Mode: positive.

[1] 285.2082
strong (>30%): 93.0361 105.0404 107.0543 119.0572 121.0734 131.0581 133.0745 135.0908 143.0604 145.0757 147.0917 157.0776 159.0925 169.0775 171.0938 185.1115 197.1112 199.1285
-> By mass alone: 145.0757 C9H9N2+, 143.0604 C9H7N2+. Formula: undetermined. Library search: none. Observed at 4.1 min.

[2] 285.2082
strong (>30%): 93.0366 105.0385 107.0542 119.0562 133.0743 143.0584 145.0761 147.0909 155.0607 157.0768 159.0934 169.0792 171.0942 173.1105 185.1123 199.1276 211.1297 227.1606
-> By mass alone: 155.0607 C10H7N2+, 145.0761 C9H9N2+. Formula: undetermined. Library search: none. Observed at 4.2 min.

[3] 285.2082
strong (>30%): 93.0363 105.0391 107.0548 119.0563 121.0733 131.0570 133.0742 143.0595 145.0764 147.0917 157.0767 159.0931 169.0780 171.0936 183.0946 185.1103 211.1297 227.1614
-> By mass alone: 145.0764 C9H9N2+. Formula: undetermined. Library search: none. Observed at 4.1 min.

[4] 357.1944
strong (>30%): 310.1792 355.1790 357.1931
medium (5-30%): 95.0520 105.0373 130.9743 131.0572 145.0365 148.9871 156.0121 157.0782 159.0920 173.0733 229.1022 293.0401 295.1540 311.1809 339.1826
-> Losses from the precursor: H2O to 339.1826. By mass alone: 159.0920 C10H11N2+. Possible markers: 159.0920 (tryptophan immonium). Formula: undetermined. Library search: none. Observed at 4.2 min.

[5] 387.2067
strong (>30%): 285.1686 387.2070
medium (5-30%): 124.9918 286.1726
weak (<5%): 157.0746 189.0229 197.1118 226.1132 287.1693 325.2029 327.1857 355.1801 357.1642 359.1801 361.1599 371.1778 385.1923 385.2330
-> Ranked ion formulas (unconfirmed): C16H37O6P2+, score 0.37. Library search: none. Observed at 4.1 min.

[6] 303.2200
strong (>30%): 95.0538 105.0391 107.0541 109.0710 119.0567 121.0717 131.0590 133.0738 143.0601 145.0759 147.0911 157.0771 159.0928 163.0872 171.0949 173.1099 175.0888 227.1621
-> Formula: undetermined. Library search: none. Observed at 4.3 min.

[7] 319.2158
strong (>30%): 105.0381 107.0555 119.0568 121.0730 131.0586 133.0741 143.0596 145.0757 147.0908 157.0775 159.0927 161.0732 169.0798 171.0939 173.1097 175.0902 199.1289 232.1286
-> By mass alone: 145.0757 C9H9N2+. Formula: undetermined. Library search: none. Observed at 4.1 min.

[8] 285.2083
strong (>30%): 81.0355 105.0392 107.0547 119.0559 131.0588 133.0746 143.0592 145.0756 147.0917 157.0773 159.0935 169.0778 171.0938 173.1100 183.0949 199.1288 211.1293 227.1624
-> By mass alone: 145.0756 C9H9N2+. Formula: undetermined. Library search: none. Observed at 4.2 min.

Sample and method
Organism: Sarcophyton glaucum
Mass spectrometer: maXis
Latitude and longitude as deposited: 7.31 N, 134.23 E
Extract: dichloromethane-methanol (1:1)
Material: soft coral crude extract
Method: C18 reverse phase, ESI positive, maXis
Setting: Siaies Tunnel
Strain: S. glaucum clade D
Title: Sarcophyton coral samples from Palau
Repository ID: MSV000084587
